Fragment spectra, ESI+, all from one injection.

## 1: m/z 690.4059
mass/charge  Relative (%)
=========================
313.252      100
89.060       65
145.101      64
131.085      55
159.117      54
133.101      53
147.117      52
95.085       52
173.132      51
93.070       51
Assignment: Likely formula C34H56O13 ([M+NH4]+, ion C34H60NO13+). Confidence 0.81. RT 384 s.
Fragment ions: 89.060 C4H9O2+; 93.070 C7H9+; 95.085 C7H11+; 131.085 C10H11+; 133.101 C10H13+; 145.101 C11H13+; 147.117 C11H15+; 159.117 C12H15+; 173.132 C13H17+; 313.252 C22H33O+

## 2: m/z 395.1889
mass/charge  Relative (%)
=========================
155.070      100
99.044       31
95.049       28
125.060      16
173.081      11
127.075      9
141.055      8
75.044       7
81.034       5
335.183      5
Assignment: Likely formula C17H30O10 ([M+H]+, ion C17H31O10+). Confidence 0.79. RT 333 s.
Fragment ions: 75.044 C3H7O2+; 81.034 C5H5O+; 95.049 C6H7O+; 99.044 C5H7O2+; 125.060 C7H9O2+; 127.075 C7H11O2+; 141.055 C7H9O3+; 155.070 C8H11O3+; 173.081 C8H13O4+
Possible structures for C17H30O10 [M+H]+ (probability): COCC1OC(OC2C3COC(O3)C(OC)C2OC)C(OC)C(OC)C1O (in silico): 10%; COCC1OC(OC2C3COC(O3)C(O)C2OC)C(OC)C(OC)C1OC (in silico): 3%; COCC1OC(OC2C=C(OC)C(O)OC2CO)C(OC)C(OC)C1OC: 3%; COCC1OC(OC2C3COC(O3)C(OC)C2OC)C(O)C(OC)C1OC (in silico): 3%; none of these: 81%

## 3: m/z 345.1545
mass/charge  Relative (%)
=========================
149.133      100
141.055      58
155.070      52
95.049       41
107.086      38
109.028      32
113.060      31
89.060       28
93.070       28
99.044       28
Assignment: Tentative formulas, best first: C16H25O8+ (100% of fragment height). If right, neutral C16H24O8, [M+H]+. Assuming C16H25O8+: assigned ions: 155.070 C8H11O3+, 149.133 C11H17+, 141.055 C7H9O3+, 113.060 C6H9O2+, 109.028 C6H5O2+, 107.086 C8H11+, 99.044 C5H7O2+, 95.049 C6H7O+, 93.070 C7H9+, 89.060 C4H9O2+. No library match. RT 338 s.

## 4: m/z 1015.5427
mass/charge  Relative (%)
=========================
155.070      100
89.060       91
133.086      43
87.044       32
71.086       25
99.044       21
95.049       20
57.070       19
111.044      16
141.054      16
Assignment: Fragments with one fitting formula: 155.070 C8H11O3+, 89.060 C4H9O2+, 87.044 C4H7O2+, 71.086 C5H11+, 57.070 C4H9+. Commonly read as 89.060 (polyethylene glycol unit), though other structures fit. Formula: undetermined. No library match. RT 375 s.

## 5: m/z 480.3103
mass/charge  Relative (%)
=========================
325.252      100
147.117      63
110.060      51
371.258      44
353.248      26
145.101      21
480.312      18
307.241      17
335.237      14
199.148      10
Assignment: Likely formula C30H41NO4 ([M+H]+, ion C30H42NO4+). Confidence 0.76. RT 372 s.
Fragment ions: 110.060 C6H8NO+; 145.101 C11H13+; 147.117 C11H15+; 199.148 C15H19+; 307.241 C23H31+; 325.252 C23H33O+; 335.237 C24H31O+; 353.248 C24H33O2+; 371.258 C24H35O3+; 480.312 C30H42NO4+ (precursor)
Possible structures for C30H41NO4 [M+H]+ (probability): CC(CCC(=O)Nc1ccc(O)cc1)C1CCC2C3CCC4CC(=O)CCC4(C)C3CC(=O)C12C (in silico): 9%; CC(CCC(=O)Nc1ccccc1O)C1CCC2C3CCC4CC(=O)CCC4(C)C3CC(=O)C12C (in silico): 6%; none of these: 85%

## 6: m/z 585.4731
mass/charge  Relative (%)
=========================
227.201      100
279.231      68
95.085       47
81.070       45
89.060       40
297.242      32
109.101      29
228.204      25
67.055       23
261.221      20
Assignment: Ion formula probably C34H65O7+. RT 428 s.
Fragment ions: 67.055 C5H7+; 81.070 C6H9+; 95.085 C7H11+; 109.101 C8H13+; 227.201 C14H27O2+; 261.221 C18H29O+; 279.231 C18H31O2+; 297.242 C18H33O3+

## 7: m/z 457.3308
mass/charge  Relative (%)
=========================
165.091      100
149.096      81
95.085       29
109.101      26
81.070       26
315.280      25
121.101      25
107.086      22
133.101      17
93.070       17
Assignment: Likely formula C29H44O4 ([M+H]+, ion C29H45O4+). Class: Prenol lipids. A better scan would help confirm this. Confidence 0.73. RT 370 s.
Fragment ions: 81.070 C6H9+; 93.070 C7H9+; 95.085 C7H11+; 107.086 C8H11+; 109.101 C8H13+; 121.101 C9H13+; 133.101 C10H13+; 149.096 C10H13O+; 165.091 C10H13O2+
Possible structures for C29H44O4 [M+H]+ (probability): CC(=CCCC(C)=CCCC1(C)CCc2c(C)c(O)c(C)c(C)c2O1)CCC=C(CO)CO: 13%; CC(=CCCC1(C)CCc2c(C)c(O)c(C)c(C)c2O1)CCC=C(C)CCCC(C)C(=O)O (in silico): 4%; none of these: 83%

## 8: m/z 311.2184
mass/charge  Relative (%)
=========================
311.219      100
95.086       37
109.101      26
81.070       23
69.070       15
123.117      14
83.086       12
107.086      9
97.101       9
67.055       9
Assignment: Fragments with one fitting formula: 109.101 C8H13+, 107.086 C8H11+, 97.101 C7H13+, 95.086 C7H11+, 83.086 C6H11+, 81.070 C6H9+, 69.070 C5H9+, 67.055 C5H7+. Tentative formulas, best first: C16H32NaO4+ (100% of fragment height). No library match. RT 403 s.

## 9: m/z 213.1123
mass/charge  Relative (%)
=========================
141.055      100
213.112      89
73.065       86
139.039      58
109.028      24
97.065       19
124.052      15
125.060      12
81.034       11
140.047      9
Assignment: Likely formula C11H16O4 ([M+H]+, ion C11H17O4+). Confidence 0.84. RT 438 s.
Fragment ions: 73.065 C4H9O+; 81.034 C5H5O+; 97.065 C6H9O+; 109.028 C6H5O2+; 124.052 C7H8O2+•; 125.060 C7H9O2+ loss of C4H8O2; 139.039 C7H7O3+ loss of C4H10O; 141.055 C7H9O3+ loss of C4H8O; 213.112 C11H17O4+ (precursor)

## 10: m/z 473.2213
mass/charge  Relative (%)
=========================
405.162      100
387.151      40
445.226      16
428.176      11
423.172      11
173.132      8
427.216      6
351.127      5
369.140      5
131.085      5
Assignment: Losses from the precursor: CO to 445.226. Fragments with one fitting formula: 173.132 C13H17+. Tentative formulas, best first: C32H29N2O2+ (88% of fragment height). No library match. RT 330 s.

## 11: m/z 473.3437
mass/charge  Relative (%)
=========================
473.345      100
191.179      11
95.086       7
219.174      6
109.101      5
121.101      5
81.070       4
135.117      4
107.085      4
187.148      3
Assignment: [M+Na]+ of C24H50O7; a weak lead is Hexaethylene glycol monododecyl ether, CCCCCCCCCCCCOCCOCCOCCOCCOCCOCCO or something close to it. Class: Organooxygen compounds. Another ion of the same compound would help confirm this. Confidence 0.52. RT 363 s.
Fragment ions: 81.070 C6H9+; 95.086 C7H11+; 107.085 C8H11+; 109.101 C8H13+; 121.101 C9H13+; 135.117 C10H15+; 187.148 C14H19+; 191.179 C14H23+; 219.174 C15H23O+; 473.345 C24H50NaO7+ (precursor)

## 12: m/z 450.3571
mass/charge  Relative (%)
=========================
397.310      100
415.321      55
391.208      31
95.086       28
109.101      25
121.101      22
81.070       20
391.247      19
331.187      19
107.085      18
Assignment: Likely formula C27H44O4 ([M+NH4]+, ion C27H48NO4+). Confidence 0.82. RT 383 s.
Fragment ions: 81.070 C6H9+; 95.086 C7H11+; 107.085 C8H11+; 109.101 C8H13+; 121.101 C9H13+; 397.310 C27H41O2+ loss of 2 H2O + NH3; 415.321 C27H43O3+ loss of H2O + NH3
Possible structures for C27H44O4 [M+NH4]+ (probability): 3beta,7alpha-Dihydroxy-5-cholestenoate, CC(CCCC(C)C1CCC2C3C(O)C=C4CC(O)CCC4(C)C3CCC12C)C(=O)O: 17%; CC(CCCC(C)C1CCC2C3=CCC4CC(O)CCC4(C)C3CC(O)C21C)C(=O)O (in silico): 3%; none of these: 80%

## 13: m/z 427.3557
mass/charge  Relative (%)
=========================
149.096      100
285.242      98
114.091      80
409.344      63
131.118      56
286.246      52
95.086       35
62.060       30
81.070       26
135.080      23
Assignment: Ion formula probably C29H47O2+. RT 334 s.

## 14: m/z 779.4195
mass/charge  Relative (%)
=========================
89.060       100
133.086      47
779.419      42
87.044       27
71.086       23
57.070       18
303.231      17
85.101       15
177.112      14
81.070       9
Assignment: Fragments with one fitting formula: 89.060 C4H9O2+, 87.044 C4H7O2+, 85.101 C6H13+, 81.070 C6H9+, 71.086 C5H11+, 57.070 C4H9+. Commonly read as 89.060 (polyethylene glycol unit), though other structures fit. Formula: undetermined. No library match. RT 415 s.

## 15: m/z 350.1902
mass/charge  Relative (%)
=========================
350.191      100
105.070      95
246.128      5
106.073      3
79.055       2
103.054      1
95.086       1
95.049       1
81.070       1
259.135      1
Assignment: Tentative formulas, best first: C26H24N+ (87% of fragment height); C18H28N3O2S+ (100% of fragment height). Assuming C26H24N+: fragments: 246.128 C18H16N+, 105.070 C8H9+. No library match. RT 322 s.

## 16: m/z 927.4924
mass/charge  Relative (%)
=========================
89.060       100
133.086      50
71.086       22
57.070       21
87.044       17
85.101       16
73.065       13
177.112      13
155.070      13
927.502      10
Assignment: Fragments with one fitting formula: 155.070 C8H11O3+, 89.060 C4H9O2+, 87.044 C4H7O2+, 85.101 C6H13+, 73.065 C4H9O+, 71.086 C5H11+, 57.070 C4H9+. Commonly read as 89.060 (polyethylene glycol unit), though other structures fit. Formula: undetermined. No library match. RT 374 s.

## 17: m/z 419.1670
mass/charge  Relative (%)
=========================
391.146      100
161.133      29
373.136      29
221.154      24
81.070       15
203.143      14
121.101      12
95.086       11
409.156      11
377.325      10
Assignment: Fragments with one fitting formula: 161.133 C12H17+, 121.101 C9H13+, 95.086 C7H11+, 81.070 C6H9+. Tentative formulas, best first: C17H27N2O10+ (88% of fragment height). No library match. RT 323 s.

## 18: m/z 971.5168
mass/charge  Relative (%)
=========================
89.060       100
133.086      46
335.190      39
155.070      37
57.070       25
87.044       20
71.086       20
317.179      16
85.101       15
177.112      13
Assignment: Fragments with one fitting formula: 155.070 C8H11O3+, 89.060 C4H9O2+, 87.044 C4H7O2+, 85.101 C6H13+, 71.086 C5H11+, 57.070 C4H9+. Commonly read as 89.060 (polyethylene glycol unit), though other structures fit. Formula: undetermined. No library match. RT 374 s.

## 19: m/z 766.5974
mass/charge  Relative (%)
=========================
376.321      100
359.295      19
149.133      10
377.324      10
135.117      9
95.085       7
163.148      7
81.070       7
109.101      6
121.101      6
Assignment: Ion formula probably C48H80NO6+. Confidence 0.81. RT 325 s.
Fragment ions: 81.070 C6H9+; 95.085 C7H11+; 109.101 C8H13+; 121.101 C9H13+; 135.117 C10H15+; 149.133 C11H17+; 163.148 C12H19+; 359.295 C24H39O2+; 376.321 C24H42NO2+

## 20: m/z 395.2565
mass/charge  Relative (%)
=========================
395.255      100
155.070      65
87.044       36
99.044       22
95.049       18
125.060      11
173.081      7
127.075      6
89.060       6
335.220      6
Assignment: Ion formula probably C24H36NaO3+. Another ion of the same compound would help confirm this. Confidence 0.73. RT 419 s.
Fragment ions: 87.044 C4H7O2+; 95.049 C6H7O+; 99.044 C5H7O2+; 125.060 C7H9O2+; 127.075 C7H11O2+; 155.070 C8H11O3+; 395.255 C24H36NaO3+ (precursor)

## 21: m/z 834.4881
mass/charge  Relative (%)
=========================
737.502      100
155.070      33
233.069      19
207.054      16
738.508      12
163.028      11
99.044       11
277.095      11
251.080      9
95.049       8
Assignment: Formula: undetermined. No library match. RT 373 s.

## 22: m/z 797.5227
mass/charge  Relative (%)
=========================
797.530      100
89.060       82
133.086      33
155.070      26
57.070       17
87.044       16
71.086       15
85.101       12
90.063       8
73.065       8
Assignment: Fragments with one fitting formula: 133.086 C6H13O3+, 89.060 C4H9O2+, 87.044 C4H7O2+, 85.101 C6H13+, 73.065 C4H9O+, 71.086 C5H11+, 57.070 C4H9+. Commonly read as 133.086 (polyethylene glycol unit), 89.060 (polyethylene glycol unit), though other structures fit. Formula: undetermined. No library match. RT 371 s.

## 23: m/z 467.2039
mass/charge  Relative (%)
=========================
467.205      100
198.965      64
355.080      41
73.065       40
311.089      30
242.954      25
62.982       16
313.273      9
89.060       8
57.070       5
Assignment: Fragments with one fitting formula: 89.060 C4H9O2+, 73.065 C4H9O+, 57.070 C4H9+. Tentative formulas, best first: C20H36O10P+ (84% of fragment height). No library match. RT 362 s.

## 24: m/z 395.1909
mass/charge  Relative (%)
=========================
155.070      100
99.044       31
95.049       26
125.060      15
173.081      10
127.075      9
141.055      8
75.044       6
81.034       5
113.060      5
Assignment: Likely formula C17H30O10 ([M+H]+, ion C17H31O10+). Confidence 0.80. RT 363 s.
Fragment ions: 75.044 C3H7O2+; 81.034 C5H5O+; 95.049 C6H7O+; 99.044 C5H7O2+; 113.060 C6H9O2+; 125.060 C7H9O2+; 127.075 C7H11O2+; 141.055 C7H9O3+; 155.070 C8H11O3+; 173.081 C8H13O4+
Possible structures for C17H30O10 [M+H]+ (probability): COCC1OC(OC2C3COC(O3)C(OC)C2OC)C(OC)C(OC)C1O (in silico): 10%; COCC1OC(OC2C3COC(O3)C(O)C2OC)C(OC)C(OC)C1OC (in silico): 3%; COCC1OC(OC2C=C(OC)C(O)OC2CO)C(OC)C(OC)C1OC: 3%; COCC1OC(OC2C3COC(O3)C(OC)C2OC)C(O)C(OC)C1OC (in silico): 3%; none of these: 81%

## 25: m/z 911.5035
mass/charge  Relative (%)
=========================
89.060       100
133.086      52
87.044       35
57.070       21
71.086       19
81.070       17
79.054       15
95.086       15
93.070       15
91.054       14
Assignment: Fragments with one fitting formula: 133.086 C6H13O3+, 95.086 C7H11+, 93.070 C7H9+, 91.054 C7H7+, 89.060 C4H9O2+, 87.044 C4H7O2+, 81.070 C6H9+, 79.054 C6H7+, 71.086 C5H11+, 57.070 C4H9+. Commonly read as 133.086 (polyethylene glycol unit), 89.060 (polyethylene glycol unit), though other structures fit. Formula: undetermined. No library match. RT 418 s.

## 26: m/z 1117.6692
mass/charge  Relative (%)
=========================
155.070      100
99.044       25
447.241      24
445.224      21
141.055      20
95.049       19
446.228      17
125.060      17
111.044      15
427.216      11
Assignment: Fragments with one fitting formula: 141.055 C7H9O3+, 111.044 C6H7O2+, 95.049 C6H7O+. Formula: undetermined. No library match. RT 326 s.

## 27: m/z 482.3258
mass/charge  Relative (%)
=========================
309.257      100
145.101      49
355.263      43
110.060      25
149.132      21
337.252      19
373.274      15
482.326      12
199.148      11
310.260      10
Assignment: Likely formula C30H43NO4 ([M+H]+, ion C30H44NO4+). Confidence 0.76. RT 366 s.
Fragment ions: 110.060 C6H8NO+; 145.101 C11H13+; 149.132 C11H17+; 199.148 C15H19+; 309.257 C23H33+; 337.252 C24H33O+; 355.263 C24H35O2+; 373.274 C24H37O3+; 482.326 C30H44NO4+ (precursor)
Possible structures for C30H43NO4 [M+H]+ (probability): CC(CCC(=O)Nc1ccccc1O)C1CCC2C3CCC4CC(O)CCC4(C)C3CC(=O)C12C (in silico): 7%; CC(CCC(=O)Nc1ccc(O)cc1)C1CCC2C3CCC4CC(O)CCC4(C)C3CC(=O)C12C (in silico): 6%; none of these: 87%

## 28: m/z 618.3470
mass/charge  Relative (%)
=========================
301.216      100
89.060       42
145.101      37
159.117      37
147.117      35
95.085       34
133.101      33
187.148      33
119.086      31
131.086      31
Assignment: Tentative formulas, best first: C30H52NO12+ (100% of fragment height). Assuming C30H52NO12+: peaks explained: 301.216 C20H29O2+, 187.148 C14H19+, 159.117 C12H15+, 147.117 C11H15+, 145.101 C11H13+, 133.101 C10H13+, 131.086 C10H11+, 119.086 C9H11+, 95.085 C7H11+, 89.060 C4H9O2+. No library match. RT 381 s.

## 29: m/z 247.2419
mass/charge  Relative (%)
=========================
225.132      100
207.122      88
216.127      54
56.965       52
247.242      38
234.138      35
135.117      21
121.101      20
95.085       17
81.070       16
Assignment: Ion formula probably C18H31+. Much of the strong signal is not assigned to this ion. RT 407 s.

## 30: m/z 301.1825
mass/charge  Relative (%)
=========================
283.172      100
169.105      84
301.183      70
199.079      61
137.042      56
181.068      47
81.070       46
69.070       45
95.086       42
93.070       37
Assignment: Losses from the precursor: H2O to 283.172. Tentative formulas, best first: C16H29O3S+ (95% of fragment height). Assuming C16H29O3S+: fragments: 283.172 C16H27O2S+, 199.079 C10H15O2S+, 169.105 C10H17S+, 137.042 C8H9S+, 95.086 C7H11+, 93.070 C7H9+, 81.070 C6H9+, 69.070 C5H9+. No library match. RT 319 s.

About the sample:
Organism or sample type: Homo sapiens
Instrument: Q Exactive
Study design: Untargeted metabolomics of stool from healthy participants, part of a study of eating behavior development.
Material: stool
Clinical group: healthy
Method: C18 RP-UHPLC, Q Exactive, positive mode
Extract: ethanol-water (9:1)
Project: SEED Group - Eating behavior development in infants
